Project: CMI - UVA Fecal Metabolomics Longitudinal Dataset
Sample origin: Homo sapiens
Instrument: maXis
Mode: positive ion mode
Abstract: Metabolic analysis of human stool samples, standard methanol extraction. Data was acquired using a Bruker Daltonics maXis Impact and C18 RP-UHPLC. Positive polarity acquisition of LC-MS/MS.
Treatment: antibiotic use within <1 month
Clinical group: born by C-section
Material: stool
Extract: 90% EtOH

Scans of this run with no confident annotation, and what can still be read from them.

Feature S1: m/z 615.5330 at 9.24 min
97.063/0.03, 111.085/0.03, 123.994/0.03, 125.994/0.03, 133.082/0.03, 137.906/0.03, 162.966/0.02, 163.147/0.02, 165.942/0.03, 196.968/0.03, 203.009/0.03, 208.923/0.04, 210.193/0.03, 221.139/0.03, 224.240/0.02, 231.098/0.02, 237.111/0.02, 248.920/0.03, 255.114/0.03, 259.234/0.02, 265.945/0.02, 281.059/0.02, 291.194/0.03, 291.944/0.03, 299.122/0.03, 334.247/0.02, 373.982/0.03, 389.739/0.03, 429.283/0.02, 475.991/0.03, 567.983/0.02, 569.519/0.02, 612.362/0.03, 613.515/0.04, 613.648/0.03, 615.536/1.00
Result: Composition C38H72NaO4+; not identified further. Another ion of the same compound would help confirm this.

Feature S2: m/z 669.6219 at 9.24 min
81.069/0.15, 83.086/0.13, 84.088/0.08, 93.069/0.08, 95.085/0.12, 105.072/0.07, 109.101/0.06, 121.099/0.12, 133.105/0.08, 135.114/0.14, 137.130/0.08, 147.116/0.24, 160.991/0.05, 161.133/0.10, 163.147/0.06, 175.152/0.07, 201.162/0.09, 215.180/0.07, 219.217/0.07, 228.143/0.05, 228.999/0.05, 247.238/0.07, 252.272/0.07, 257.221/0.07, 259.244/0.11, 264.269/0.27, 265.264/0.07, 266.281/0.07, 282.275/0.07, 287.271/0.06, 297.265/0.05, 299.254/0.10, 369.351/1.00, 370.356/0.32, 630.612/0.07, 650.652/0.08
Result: Best ion formula, uncertain: C45H81O3+. A better scan would help confirm this. (p = 0.86).
Peaks:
  m/z 83.086 C6H11+
  m/z 93.069 C7H9+
  m/z 95.085 C7H11+
  m/z 109.101 C8H13+
  m/z 147.116 C11H15+
  m/z 161.133 C12H17+
  m/z 163.147 C12H19+
  m/z 215.180 C16H23+
  m/z 369.351 C27H45+
Structure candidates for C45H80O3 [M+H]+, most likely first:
  0.24 CCCCCCC(O)CCCCCCCCCCC(=O)OC1CCC2(C)C(=CCC3C2CCC2(C)C(C(C)CCCC(C)C)CCC32)C1
  0.12 CCCCCCCCCCCCCCCCCOC(=O)OC1CCC2(C)C(=CCC3C2CCC2(C)C(C(C)CCCC(C)C)CCC32)C1
  0.07 CC(C)CCCC(C)C1CCC2C3CC=C4CC(OC(=O)CCCCCCCCCCCCCCCCCO)CCC4(C)C3CCC12C
  0.57 something else

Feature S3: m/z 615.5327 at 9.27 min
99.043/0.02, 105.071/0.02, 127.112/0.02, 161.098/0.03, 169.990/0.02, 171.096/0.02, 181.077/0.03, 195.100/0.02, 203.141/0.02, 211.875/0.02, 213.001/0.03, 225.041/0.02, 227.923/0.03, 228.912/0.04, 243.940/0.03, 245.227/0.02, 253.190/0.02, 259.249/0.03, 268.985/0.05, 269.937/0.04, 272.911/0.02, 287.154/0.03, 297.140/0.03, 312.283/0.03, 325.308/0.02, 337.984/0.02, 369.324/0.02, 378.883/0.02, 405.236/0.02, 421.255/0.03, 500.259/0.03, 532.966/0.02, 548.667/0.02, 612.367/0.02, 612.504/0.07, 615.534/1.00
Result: Composition C38H72NaO4+; not identified further. Another ion of the same compound would help confirm this.

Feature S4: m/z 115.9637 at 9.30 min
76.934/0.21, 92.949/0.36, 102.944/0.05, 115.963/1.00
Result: Likely inorganic or metal-containing ion. A better scan would help confirm this. (p = 0.67)

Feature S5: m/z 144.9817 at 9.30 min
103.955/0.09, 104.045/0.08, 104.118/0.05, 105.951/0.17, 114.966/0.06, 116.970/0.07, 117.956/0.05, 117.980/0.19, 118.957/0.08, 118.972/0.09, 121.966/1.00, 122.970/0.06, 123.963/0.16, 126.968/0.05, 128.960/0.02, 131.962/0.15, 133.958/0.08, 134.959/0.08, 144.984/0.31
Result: Likely inorganic or metal-containing ion. (p = 0.80)

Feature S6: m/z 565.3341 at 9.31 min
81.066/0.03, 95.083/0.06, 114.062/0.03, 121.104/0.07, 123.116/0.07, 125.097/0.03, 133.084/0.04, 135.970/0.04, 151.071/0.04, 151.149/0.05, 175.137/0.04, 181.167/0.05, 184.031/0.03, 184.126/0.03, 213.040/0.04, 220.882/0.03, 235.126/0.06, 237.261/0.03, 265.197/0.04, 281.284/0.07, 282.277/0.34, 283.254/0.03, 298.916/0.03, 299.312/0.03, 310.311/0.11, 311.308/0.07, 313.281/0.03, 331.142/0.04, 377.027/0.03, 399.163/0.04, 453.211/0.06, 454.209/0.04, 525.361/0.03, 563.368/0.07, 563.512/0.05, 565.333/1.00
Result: Low-mass fragments fit 151.149 C11H19+, 123.116 C9H15+.

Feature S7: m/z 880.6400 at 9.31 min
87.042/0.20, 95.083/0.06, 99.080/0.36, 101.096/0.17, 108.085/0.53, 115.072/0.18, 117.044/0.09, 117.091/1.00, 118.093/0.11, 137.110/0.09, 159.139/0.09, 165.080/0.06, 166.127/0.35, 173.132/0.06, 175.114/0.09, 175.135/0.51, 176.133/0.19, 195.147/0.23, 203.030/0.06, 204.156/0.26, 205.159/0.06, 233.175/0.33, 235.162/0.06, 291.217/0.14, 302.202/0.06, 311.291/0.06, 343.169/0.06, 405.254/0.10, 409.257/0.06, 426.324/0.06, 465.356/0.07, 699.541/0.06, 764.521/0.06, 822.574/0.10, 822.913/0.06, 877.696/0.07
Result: Low-mass fragments fit 159.139 C9H19O2+, 117.044 C7H5N2+.

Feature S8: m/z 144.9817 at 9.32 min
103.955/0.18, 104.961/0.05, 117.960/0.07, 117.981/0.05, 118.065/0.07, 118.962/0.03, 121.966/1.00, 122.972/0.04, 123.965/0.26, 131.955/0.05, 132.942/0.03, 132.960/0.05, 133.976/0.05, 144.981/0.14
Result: Likely inorganic or metal-containing ion. (p = 0.80)

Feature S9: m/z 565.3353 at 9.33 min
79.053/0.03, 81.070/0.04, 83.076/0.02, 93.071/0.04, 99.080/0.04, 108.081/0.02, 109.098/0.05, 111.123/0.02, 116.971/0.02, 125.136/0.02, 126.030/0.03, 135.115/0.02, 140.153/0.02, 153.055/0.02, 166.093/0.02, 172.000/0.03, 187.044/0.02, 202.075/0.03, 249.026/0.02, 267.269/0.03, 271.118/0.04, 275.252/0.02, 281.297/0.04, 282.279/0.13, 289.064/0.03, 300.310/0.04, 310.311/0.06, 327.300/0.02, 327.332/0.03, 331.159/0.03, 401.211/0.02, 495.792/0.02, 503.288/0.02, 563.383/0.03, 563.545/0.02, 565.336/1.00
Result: Low-mass fragments fit 153.055 C8H9O3+, 108.081 C7H10N+, 93.071 C7H9+, 81.070 C6H9+, 79.053 C6H7+.

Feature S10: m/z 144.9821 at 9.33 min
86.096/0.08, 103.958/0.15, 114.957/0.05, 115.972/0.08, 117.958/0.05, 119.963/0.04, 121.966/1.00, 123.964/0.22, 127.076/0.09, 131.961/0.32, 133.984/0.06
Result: Likely inorganic or metal-containing ion. (p = 0.80)

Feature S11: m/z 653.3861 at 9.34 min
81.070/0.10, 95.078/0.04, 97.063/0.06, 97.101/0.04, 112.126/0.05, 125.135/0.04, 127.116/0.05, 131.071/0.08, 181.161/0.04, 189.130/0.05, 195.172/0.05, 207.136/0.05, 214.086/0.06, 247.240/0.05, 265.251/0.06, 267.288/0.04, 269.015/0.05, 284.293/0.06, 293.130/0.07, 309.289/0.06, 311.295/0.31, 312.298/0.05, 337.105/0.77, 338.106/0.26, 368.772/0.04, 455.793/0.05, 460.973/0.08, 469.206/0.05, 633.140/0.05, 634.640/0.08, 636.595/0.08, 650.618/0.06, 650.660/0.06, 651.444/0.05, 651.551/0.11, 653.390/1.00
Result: Low-mass fragments fit 131.071 C6H11O3+, 97.101 C7H13+, 81.070 C6H9+.

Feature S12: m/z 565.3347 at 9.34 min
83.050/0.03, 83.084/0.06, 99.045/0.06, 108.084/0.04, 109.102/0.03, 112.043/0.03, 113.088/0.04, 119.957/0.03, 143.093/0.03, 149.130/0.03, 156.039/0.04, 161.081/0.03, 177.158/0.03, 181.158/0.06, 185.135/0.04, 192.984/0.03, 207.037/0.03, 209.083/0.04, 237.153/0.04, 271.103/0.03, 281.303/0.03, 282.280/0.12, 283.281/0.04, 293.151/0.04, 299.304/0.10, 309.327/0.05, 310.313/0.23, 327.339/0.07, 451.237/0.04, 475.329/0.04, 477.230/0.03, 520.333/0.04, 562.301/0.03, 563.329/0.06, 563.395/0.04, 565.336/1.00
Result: Low-mass fragments fit 109.102 C8H13+, 99.045 C5H7O2+, 83.050 C5H7O+.

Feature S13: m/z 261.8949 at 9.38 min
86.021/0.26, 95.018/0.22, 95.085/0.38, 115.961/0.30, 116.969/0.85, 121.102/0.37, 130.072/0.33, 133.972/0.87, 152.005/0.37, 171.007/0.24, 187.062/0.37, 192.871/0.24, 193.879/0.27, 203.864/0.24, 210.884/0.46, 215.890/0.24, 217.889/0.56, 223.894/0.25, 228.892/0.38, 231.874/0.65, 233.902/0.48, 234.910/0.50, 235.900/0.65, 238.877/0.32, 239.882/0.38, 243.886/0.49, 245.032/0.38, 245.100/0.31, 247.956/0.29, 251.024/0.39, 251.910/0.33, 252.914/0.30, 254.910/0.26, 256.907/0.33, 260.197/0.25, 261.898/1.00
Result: Best ion formula, uncertain: C4H2BrNNaO6+. A better scan would help confirm this. Much of the strong signal is not assigned to this ion.

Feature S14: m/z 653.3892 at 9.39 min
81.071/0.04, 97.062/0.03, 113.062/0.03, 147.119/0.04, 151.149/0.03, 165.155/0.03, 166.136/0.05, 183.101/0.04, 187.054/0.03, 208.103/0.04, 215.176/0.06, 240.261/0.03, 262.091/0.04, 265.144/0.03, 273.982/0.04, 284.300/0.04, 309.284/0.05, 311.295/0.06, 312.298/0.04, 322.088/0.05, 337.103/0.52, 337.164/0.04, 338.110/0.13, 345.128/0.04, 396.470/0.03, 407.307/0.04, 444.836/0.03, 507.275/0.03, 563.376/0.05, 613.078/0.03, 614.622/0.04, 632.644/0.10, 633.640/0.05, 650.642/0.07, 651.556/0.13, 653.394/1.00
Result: Best ion formula, uncertain: C35H57O11+. A better scan would help confirm this.

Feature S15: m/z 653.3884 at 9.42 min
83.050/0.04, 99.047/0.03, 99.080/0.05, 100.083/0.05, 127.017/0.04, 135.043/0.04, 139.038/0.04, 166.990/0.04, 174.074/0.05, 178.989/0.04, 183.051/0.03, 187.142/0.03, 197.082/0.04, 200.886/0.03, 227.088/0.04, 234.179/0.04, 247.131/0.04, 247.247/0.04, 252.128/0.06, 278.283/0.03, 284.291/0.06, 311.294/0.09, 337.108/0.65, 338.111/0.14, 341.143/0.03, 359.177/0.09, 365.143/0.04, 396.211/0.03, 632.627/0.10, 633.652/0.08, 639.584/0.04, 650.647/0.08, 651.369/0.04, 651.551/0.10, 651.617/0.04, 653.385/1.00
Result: Best ion formula, uncertain: C35H57O11+. A better scan would help confirm this. (p = 0.74).
Peaks:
  m/z 99.080 C6H11O+
  m/z 183.051 C5H11O7+
  m/z 197.082 C10H13O4+
  m/z 247.131 C15H19O3+
  m/z 311.294 C20H39O2+
  m/z 337.108 C20H17O5+
  m/z 341.143 C13H25O10+
  m/z 359.177 C28H23+
  m/z 365.143 C15H25O10+
  m/z 653.385 precursor
